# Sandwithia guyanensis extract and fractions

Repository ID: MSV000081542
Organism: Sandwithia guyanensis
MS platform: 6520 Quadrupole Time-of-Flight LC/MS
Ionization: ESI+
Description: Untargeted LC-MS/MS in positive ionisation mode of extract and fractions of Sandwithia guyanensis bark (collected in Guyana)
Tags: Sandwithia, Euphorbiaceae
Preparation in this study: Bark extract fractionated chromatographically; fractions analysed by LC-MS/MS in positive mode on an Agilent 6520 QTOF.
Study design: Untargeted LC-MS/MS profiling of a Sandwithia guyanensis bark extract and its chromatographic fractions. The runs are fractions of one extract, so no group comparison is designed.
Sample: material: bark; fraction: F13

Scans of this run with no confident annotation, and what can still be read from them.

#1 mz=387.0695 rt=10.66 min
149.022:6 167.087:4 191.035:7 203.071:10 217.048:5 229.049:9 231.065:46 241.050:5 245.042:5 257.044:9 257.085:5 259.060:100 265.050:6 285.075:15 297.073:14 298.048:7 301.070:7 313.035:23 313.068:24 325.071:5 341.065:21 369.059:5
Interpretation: Likely Stictic acid, COc1cc(C)c2c(c1C=O)Oc1c(c(C)c(O)c3c1C(O)OC3=O)OC2=O or a close isomer (C19H14O9, [M+H]+).
Possible structures for C19H14O9 [M+H]+ (probability): Stictic acid, COc1cc(C)c2c(c1C=O)Oc1c(c(C)c(O)c3c1C(O)OC3=O)OC2=O (46%) | something else (54%)
Annotated peaks: m/z 341.065 C18H13O7+ (loss of CH2O2) | m/z 325.071 C18H13O6+ (loss of CH2O3) | m/z 313.035 C16H9O7+ (loss of C3H6O2) | m/z 301.070 C16H13O6+ (loss of C3H2O3) | m/z 285.075 C16H13O5+ | m/z 265.050 C16H9O4+ | m/z 259.060 C14H11O5+ | m/z 257.044 C14H9O5+ | m/z 241.050 C14H9O4+ | m/z 231.065 C13H11O4+ | m/z 229.049 C13H9O4+ | m/z 203.071 C12H11O3+ | m/z 191.035 C10H7O4+

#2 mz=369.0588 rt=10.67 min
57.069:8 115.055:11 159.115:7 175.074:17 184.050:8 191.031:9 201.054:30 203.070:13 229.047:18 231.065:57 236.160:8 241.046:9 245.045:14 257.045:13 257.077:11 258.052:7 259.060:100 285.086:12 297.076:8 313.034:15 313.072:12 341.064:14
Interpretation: The ion is C19H13O8+.

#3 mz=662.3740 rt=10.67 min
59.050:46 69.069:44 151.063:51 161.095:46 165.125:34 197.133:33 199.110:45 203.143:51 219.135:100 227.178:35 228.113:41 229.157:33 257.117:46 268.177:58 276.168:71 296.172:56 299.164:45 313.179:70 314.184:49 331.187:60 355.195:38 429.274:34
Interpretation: Tentative composition C40H53O8+. What was isolated is the M+1 isotope of that ion.
